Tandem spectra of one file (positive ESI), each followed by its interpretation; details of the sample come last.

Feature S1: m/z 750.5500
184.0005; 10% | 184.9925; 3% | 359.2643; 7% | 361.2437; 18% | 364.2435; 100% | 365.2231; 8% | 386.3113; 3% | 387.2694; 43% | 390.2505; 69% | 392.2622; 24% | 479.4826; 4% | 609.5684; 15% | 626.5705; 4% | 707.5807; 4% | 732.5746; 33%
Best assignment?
Tentative formulas, best first: C43H76NO9+ 0.67. If C43H76NO9+: main product ions: 479.4826 C32H63O2+, 392.2622 C19H38NO7+, 390.2505 C19H36NO7+, 387.2694 C28H35O+. Eluted at 3680 s.

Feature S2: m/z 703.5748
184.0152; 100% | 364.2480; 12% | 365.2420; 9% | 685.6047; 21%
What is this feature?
Tentative formulas, best first: C39H80N2O6P+ 0.15. Eluted at 3714 s.

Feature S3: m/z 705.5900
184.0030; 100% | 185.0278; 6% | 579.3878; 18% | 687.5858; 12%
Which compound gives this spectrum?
Tentative formulas, best first: C46H77N2O3+ 0.09. Eluted at 3731 s.

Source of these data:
Organism or sample type: Homo sapiens
Instrument: LTQ Orbitrap Velos
Preparation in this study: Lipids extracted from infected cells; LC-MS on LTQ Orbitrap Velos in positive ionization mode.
Material: cells
Dose: MOI 5
Treatment: icSARS-CoV infection
Time: 12 h post-infection
Strain: 2B4
Method: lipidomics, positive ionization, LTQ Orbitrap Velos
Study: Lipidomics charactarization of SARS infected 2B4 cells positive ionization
